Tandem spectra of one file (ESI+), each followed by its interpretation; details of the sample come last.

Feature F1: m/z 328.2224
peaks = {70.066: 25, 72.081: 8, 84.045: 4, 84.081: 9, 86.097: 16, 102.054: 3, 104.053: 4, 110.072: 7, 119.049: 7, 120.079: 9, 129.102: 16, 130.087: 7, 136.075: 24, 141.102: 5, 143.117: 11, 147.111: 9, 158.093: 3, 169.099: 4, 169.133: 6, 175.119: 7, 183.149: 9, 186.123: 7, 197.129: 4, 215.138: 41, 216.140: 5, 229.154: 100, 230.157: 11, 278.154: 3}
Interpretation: Fragments: 229.154 C11H21N2O3+, 215.138 C10H19N2O3+, 136.075 C8H10NO+. [M+H]+ of C16H29N3O4; a weak lead is CCC(C)C(NC(=O)C1CCCN1C(=O)C(N)C(C)C)C(=O)O or something close to it. Estimated probability 0.52. Retention time: 2.6 min.
Chance of each structure for C16H29N3O4 [M+H]+: CCC(C)C(NC(=O)C1CCCN1C(=O)C(N)C(C)C)C(=O)O: 0.32; Diprotin B, CC(C)CC(NC(=O)C1CCCN1C(=O)C(N)C(C)C)C(=O)O: 0.21; Ile-Pro-Val, CCC(C)C(N)C(=O)N1CCCC1C(=O)NC(C(=O)O)C(C)C: 0.04; other: 0.43

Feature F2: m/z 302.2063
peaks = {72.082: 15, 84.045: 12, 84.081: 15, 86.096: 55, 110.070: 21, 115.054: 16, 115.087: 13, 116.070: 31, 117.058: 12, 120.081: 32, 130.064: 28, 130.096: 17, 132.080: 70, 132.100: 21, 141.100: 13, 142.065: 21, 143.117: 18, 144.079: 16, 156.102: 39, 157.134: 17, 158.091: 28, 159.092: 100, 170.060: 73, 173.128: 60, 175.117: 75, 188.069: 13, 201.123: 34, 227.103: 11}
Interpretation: Ion C14H28N3O4+, likely [M+H]+ of C14H27N3O4; structure open. A better scan would help confirm this. Estimated probability 0.91. Retention time: 2.6 min.
Chance of each structure for C14H27N3O4 [M+H]+: Ala-Leu-Val, CC(C)CC(NC(=O)C(C)N)C(=O)NC(C(=O)O)C(C)C: 0.11; Ala-Ile-Val, CCC(C)C(NC(=O)C(C)N)C(=O)NC(C(=O)O)C(C)C: 0.10; Leu-Ala-Val, CC(C)CC(N)C(=O)NC(C)C(=O)NC(C(=O)O)C(C)C: 0.03; other: 0.76

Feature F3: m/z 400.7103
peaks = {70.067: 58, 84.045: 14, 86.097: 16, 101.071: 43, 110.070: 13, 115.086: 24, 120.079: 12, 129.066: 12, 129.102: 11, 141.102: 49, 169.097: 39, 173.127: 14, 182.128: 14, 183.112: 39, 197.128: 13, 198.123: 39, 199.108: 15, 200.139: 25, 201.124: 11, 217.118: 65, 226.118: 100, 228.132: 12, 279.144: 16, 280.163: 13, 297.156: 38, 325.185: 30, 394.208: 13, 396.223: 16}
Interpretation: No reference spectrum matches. No formula scored well. Fragments with one fitting formula: 141.102 C7H13N2O+, 115.086 C5H11N2O+, 110.070 C5H8N3+, 101.071 C4H9N2O+, 86.097 C5H12N+. Retention time: 2.5 min.

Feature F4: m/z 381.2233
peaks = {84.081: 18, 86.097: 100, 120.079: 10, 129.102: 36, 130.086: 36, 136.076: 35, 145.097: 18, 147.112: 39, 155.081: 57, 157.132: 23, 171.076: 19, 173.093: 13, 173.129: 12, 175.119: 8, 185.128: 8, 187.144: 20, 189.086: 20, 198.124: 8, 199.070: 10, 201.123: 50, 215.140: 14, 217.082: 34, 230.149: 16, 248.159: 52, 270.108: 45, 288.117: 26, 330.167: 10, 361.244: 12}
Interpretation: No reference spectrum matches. No formula scored well. Fragments with one fitting formula: 155.081 C7H11N2O2+, 136.076 C8H10NO+, 84.081 C5H10N+. Retention time: 2.6 min.

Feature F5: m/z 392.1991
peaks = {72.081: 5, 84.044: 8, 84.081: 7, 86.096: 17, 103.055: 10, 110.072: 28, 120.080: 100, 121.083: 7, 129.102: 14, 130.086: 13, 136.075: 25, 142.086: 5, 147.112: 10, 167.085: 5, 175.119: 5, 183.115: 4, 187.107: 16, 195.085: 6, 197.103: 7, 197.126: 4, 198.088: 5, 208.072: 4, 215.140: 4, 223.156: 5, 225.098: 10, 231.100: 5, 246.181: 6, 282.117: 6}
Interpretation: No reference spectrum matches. No formula scored well. Fragments with one fitting formula: 86.096 C5H12N+, 84.044 C4H6NO+, 72.081 C4H10N+. Retention time: 2.6 min.

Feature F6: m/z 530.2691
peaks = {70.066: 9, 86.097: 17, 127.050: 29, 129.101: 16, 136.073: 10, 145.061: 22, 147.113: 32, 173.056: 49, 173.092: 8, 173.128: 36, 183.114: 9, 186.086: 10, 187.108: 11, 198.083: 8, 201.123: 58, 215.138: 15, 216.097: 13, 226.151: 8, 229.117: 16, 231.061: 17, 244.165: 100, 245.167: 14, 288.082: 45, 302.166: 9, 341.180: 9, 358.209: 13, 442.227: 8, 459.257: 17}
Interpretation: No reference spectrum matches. No formula scored well. Fragments with one fitting formula: 127.050 C5H7N2O2+, 70.066 C4H8N+. Retention time: 2.6 min.

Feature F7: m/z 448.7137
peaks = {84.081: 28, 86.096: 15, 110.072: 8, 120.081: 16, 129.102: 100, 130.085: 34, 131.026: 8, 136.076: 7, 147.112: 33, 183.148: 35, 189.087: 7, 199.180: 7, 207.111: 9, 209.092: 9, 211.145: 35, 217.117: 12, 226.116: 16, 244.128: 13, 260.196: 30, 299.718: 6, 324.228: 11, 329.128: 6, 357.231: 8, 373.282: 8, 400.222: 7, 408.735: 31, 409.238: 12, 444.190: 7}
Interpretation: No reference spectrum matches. No formula scored well. Fragments with one fitting formula: 136.076 C8H10NO+, 86.096 C5H12N+, 84.081 C5H10N+. Retention time: 2.6 min.

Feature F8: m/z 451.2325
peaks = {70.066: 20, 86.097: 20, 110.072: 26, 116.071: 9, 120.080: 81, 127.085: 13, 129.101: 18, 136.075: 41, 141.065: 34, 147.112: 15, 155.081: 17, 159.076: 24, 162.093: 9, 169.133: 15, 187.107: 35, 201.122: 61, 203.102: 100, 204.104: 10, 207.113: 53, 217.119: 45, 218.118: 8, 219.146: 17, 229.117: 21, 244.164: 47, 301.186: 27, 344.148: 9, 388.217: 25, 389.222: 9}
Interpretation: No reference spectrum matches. Ranked ion formulas (unconfirmed): C25H31N4O4+ 0.23. Fragments with one fitting formula: 169.133 C9H17N2O+, 155.081 C7H11N2O2+, 141.065 C6H9N2O2+. Retention time: 2.6 min.

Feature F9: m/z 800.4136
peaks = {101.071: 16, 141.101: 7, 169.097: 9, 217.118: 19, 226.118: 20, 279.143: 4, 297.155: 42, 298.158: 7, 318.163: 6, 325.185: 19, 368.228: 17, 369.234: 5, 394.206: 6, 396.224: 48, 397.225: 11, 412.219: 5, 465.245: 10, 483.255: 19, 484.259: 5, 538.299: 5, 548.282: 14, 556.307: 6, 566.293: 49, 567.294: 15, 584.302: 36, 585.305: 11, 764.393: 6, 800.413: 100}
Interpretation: Fragment formulas: 764.393 C34H54N9O11+, 226.118 C10H16N3O3+, 169.097 C8H13N2O2+, 141.101 C7H13N2O+, 101.071 C4H9N2O+. Best ion formula, uncertain: C34H58N9O13+. Estimated probability 0.69. Retention time: 2.5 min.

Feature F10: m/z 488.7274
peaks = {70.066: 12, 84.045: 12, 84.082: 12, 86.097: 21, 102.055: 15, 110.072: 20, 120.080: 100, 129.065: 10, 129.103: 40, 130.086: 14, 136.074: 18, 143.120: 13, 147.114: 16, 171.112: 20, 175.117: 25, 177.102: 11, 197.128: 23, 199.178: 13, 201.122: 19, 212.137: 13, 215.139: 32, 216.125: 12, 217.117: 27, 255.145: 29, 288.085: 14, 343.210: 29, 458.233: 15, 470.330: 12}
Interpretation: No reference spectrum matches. No formula scored well. Fragments with one fitting formula: 171.112 C8H15N2O2+, 130.086 C6H12NO2+, 129.065 C5H9N2O2+. Retention time: 2.5 min.

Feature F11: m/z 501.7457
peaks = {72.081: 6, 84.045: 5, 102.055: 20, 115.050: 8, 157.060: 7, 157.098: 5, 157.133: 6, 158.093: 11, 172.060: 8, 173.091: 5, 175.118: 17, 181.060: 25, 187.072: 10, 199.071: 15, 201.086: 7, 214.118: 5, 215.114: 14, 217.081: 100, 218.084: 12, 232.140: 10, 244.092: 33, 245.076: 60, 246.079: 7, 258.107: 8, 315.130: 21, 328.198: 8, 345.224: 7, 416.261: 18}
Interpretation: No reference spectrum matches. No formula scored well. Fragments with one fitting formula: 173.091 C7H13N2O3+, 157.060 C6H9N2O3+, 115.050 C4H7N2O2+, 102.055 C4H8NO2+, 72.081 C4H10N+. Retention time: 2.6 min.

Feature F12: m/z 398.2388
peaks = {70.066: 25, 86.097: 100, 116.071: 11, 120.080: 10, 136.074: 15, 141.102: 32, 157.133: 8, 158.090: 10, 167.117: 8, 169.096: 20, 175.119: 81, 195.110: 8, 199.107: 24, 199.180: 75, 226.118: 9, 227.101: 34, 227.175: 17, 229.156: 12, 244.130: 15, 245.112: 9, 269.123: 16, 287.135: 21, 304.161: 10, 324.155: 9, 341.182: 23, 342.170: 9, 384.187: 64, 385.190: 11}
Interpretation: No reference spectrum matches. Ranked ion formulas (unconfirmed): C18H32N5O5+ 0.13. Fragments with one fitting formula: 167.117 C9H15N2O+, 157.133 C8H17N2O+, 141.102 C7H13N2O+, 116.071 C5H10NO2+, 86.097 C5H12N+. Retention time: 2.7 min.

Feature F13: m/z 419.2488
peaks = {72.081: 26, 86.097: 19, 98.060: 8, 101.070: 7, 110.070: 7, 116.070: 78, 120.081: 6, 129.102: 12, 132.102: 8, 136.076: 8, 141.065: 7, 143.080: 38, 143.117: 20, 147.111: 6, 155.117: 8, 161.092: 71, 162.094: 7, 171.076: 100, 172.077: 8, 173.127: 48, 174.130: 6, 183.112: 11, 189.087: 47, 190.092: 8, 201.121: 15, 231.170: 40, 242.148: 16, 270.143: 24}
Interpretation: [M+H]+ of C18H34N4O7; a weak lead is CC(C)CC(NC(=O)C(NC(=O)C(NC(=O)C(N)CO)C(C)O)C(C)C)C(=O)O or something close to it. Likely class: Carboxylic acids and derivatives. Estimated probability 0.51. Retention time: 2.6 min.
Chance of each structure for C18H34N4O7 [M+H]+: CC(C)CC(NC(=O)C(NC(=O)C(NC(=O)C(N)CO)C(C)O)C(C)C)C(=O)O: 0.22; CCC(C)C(NC(=O)C(NC(=O)C(NC(=O)C(N)CO)C(C)O)C(C)C)C(=O)O (in silico): 0.04; other: 0.74

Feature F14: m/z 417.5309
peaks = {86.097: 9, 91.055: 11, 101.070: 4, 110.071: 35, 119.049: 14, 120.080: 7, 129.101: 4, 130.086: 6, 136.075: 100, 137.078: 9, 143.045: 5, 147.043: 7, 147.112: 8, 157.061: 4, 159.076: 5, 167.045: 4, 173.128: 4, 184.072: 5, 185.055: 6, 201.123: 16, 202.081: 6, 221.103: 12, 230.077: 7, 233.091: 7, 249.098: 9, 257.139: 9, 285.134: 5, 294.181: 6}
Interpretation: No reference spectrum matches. No formula scored well. Fragments with one fitting formula: 130.086 C6H12NO2+, 110.071 C5H8N3+, 91.055 C7H7+, 86.097 C5H12N+. Retention time: 2.7 min.

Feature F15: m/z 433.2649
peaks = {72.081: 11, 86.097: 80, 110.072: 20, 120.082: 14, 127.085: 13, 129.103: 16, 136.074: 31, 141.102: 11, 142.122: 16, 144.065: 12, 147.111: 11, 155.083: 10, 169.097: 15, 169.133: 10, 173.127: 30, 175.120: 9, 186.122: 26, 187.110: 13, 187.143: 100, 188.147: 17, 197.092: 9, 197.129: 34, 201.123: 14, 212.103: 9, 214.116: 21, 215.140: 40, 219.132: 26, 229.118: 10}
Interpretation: Ion C19H37N4O7+, likely [M+H]+ of C19H36N4O7; structure open. Estimated probability 0.90. Retention time: 2.6 min.

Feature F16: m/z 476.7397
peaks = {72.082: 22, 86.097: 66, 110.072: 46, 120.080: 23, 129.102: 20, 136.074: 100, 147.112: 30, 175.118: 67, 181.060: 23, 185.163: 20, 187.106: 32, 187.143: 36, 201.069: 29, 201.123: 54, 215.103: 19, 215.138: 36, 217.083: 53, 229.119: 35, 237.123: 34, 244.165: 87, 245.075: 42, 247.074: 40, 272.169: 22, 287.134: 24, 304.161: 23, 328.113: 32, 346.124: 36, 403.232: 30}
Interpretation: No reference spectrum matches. No formula scored well. Retention time: 2.7 min.

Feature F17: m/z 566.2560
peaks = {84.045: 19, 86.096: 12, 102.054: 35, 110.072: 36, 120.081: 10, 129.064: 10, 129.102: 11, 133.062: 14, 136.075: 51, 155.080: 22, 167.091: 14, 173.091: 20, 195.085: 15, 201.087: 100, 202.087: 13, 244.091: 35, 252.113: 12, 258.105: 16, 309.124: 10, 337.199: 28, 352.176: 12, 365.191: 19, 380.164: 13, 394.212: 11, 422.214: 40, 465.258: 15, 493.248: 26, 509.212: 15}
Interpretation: Fragments: 337.199 C19H29O5+, 244.091 C9H14N3O5+, 155.080 C7H11N2O2+, 136.075 C8H10NO+, 110.072 C5H8N3+, 102.054 C4H8NO2+. Best ion formula, uncertain: C24H36N7O9+. Estimated probability 0.58. Retention time: 2.5 min.

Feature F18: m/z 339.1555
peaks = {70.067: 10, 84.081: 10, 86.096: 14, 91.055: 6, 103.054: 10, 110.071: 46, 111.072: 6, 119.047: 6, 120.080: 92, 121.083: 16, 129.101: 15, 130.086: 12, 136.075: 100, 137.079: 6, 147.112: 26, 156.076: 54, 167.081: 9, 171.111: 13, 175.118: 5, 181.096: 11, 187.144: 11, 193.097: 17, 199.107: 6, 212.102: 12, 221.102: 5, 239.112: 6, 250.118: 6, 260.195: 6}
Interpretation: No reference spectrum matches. Ranked ion formulas (unconfirmed): C17H19N6O2+ 0.24. Losses from the precursor: C6H10O4 to 193.097, C8H13NO5 to 136.075. Fragments with one fitting formula: 156.076 C6H10N3O2+, 136.075 C8H10NO+, 130.086 C6H12NO2+, 110.071 C5H8N3+, 86.096 C5H12N+. Retention time: 2.6 min.

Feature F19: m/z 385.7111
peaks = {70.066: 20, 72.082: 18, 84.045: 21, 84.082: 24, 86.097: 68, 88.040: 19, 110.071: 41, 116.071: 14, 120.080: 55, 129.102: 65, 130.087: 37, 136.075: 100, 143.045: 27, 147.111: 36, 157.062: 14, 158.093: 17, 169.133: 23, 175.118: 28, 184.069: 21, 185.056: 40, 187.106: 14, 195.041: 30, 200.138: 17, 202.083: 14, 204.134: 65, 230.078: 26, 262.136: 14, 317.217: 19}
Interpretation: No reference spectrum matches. No formula scored well. Fragments with one fitting formula: 136.075 C8H10NO+, 130.087 C6H12NO2+, 110.071 C5H8N3+, 86.097 C5H12N+, 84.045 C4H6NO+. Retention time: 2.6 min.

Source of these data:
Source: Mus musculus
Acquired on: impact
Study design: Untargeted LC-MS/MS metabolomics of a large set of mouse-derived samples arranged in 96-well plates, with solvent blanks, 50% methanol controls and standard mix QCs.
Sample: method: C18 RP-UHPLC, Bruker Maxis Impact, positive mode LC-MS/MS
